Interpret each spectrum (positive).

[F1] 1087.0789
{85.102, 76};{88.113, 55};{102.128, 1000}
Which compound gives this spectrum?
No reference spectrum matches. No confident formula. By mass alone: 102.128 C6H16N+, 88.113 C5H14N+, 85.102 C6H13+. RT 12.3 min. CE 40.

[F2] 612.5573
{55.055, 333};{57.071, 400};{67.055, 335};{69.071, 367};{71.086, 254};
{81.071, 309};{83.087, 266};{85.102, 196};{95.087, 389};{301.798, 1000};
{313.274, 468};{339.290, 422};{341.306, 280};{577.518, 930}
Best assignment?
The ion is C37H74NO5+. RT 12.2 min. CE 40.

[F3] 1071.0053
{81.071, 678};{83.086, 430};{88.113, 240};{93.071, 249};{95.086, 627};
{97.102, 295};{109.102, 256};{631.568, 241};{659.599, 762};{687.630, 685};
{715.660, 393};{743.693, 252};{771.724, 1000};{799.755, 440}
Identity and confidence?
The ion is C69H132NO6+. RT 12.2 min. CE 40.

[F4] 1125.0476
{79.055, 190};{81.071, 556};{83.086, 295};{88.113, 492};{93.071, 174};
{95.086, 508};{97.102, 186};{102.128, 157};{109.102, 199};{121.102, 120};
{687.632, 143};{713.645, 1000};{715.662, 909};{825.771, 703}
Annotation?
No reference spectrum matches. No confident formula. By mass alone: 121.102 C9H13+, 109.102 C8H13+, 102.128 C6H16N+, 97.102 C7H13+, 95.086 C7H11+, 93.071 C7H9+, 88.113 C5H14N+, 83.086 C6H11+, 81.071 C6H9+, 79.055 C6H7+. RT 12.2 min. CE 40.

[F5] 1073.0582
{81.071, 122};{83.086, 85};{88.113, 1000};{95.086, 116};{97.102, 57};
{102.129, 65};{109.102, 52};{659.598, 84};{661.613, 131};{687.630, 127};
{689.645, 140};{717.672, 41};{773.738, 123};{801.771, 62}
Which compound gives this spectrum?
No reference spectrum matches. No confident formula. By mass alone: 109.102 C8H13+, 102.129 C6H16N+, 97.102 C7H13+, 95.086 C7H11+, 88.113 C5H14N+, 83.086 C6H11+, 81.071 C6H9+. RT 12.3 min. CE 40.

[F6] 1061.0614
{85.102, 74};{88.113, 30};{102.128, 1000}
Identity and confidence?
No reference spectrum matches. No confident formula. By mass alone: 102.128 C6H16N+, 85.102 C6H13+. RT 12.3 min. CE 40.

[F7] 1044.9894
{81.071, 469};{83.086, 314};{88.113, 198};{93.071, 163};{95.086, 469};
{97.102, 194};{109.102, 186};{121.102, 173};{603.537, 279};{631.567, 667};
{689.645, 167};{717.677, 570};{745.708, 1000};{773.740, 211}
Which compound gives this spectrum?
The ion is C67H130NO6+. Class: Glycerolipids. Confidence 0.98. RT 12.2 min. CE 40.
Peaks: 81.071 = C6H9+ | 83.086 = C6H11+ | 93.071 = C7H9+ | 95.086 = C7H11+ | 97.102 = C7H13+ | 109.102 = C8H13+ | 121.102 = C9H13+ | 603.537 = C39H71O4+

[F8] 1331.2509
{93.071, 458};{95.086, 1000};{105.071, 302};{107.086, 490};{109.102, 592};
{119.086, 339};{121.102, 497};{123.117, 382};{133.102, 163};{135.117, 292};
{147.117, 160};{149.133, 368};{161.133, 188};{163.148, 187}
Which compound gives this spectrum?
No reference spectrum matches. No confident formula. By mass alone: 135.117 C10H15+, 133.102 C10H13+, 123.117 C9H15+, 121.102 C9H13+, 119.086 C9H11+, 109.102 C8H13+, 107.086 C8H11+, 105.071 C8H9+, 95.086 C7H11+, 93.071 C7H9+. RT 12.3 min. CE 40.

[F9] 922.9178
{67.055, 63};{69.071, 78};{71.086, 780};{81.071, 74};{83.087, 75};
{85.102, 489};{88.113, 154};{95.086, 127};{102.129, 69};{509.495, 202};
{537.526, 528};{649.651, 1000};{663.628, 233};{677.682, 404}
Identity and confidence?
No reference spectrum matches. No confident formula. By mass alone: 102.129 C6H16N+, 95.086 C7H11+, 88.113 C5H14N+, 85.102 C6H13+, 83.087 C6H11+, 81.071 C6H9+, 71.086 C5H11+, 67.055 C5H7+. RT 12.2 min. CE 40.

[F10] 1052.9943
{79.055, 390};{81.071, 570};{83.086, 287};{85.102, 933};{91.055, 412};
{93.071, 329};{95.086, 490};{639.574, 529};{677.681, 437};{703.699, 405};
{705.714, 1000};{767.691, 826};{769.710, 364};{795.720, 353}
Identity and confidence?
Likely formula C69H126O5 ([M+NH4]+, ion C69H130NO5+). Confidence 0.71. RT 12.2 min. CE 40.
Peaks: 79.055 = C6H7+ | 81.071 = C6H9+ | 83.086 = C6H11+ | 85.102 = C6H13+ | 91.055 = C7H7+ | 93.071 = C7H9+ | 95.086 = C7H11+ | 639.574 = C43H75O3+ | 703.699 = C47H91O3+ | 705.714 = C47H93O3+ | 769.710 = C51H93O4+

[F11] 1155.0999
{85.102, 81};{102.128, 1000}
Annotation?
Best ion formula, uncertain: C75H144NO6+. Confidence 0.79. RT 12.2 min. CE 40.
Peaks: 85.102 = C6H13+

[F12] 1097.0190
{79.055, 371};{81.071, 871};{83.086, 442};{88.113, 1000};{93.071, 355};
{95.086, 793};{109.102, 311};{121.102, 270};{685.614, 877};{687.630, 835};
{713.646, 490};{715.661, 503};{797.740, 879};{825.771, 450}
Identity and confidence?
Best ion formula, uncertain: C69H135NNaO6+. Another ion of the same compound would help confirm this. Confidence 0.69. RT 12.2 min. CE 40.
Peaks: 79.055 = C6H7+ | 81.071 = C6H9+ | 83.086 = C6H11+ | 88.113 = C5H14N+ | 93.071 = C7H9+ | 95.086 = C7H11+ | 109.102 = C8H13+ | 121.102 = C9H13+ | 685.614 = C43H82NaO4+ | 687.630 = C43H84NaO4+ | 713.646 = C45H86NaO4+ | 715.661 = C45H88NaO4+ | 797.740 = C51H98NaO4+ | 825.771 = C53H102NaO4+

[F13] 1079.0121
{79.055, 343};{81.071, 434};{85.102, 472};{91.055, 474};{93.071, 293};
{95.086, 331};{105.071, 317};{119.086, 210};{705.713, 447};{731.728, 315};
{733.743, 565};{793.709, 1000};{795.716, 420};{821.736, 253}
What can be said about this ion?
Best ion formula, uncertain: C69H133NNaO5+. Another ion of the same compound would help confirm this. Confidence 0.59. RT 12.3 min. CE 40.
Peaks: 79.055 = C6H7+ | 81.071 = C6H9+ | 85.102 = C6H13+ | 91.055 = C7H7+ | 93.071 = C7H9+ | 95.086 = C7H11+ | 105.071 = C8H9+ | 119.086 = C9H11+ | 731.728 = C47H96NaO3+ | 793.709 = C51H94NaO4+

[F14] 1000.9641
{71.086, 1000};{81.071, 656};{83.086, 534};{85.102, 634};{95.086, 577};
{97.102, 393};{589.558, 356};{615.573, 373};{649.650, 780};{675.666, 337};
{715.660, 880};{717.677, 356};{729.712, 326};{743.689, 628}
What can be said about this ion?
Best ion formula, uncertain: C65H126NO5+. RT 12.2 min. CE 40.
Peaks: 71.086 = C5H11+ | 81.071 = C6H9+ | 83.086 = C6H11+ | 85.102 = C6H13+ | 95.086 = C7H11+ | 97.102 = C7H13+ | 589.558 = C39H73O3+ | 615.573 = C41H75O3+

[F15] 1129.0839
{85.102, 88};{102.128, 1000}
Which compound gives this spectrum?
Best ion formula, uncertain: C73H142NO6+. Confidence 0.83. RT 12.2 min. CE 40.
Peaks: 85.102 = C6H13+

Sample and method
Source: Homo sapiens; Rickettsia parkeri
Acquired on: Thermo Q Exactive HF hybrid Orbitrap
Time: 4 days
Treatment: Rickettsia parkeri infection
Material: A549 cells
Strain: A549
Study: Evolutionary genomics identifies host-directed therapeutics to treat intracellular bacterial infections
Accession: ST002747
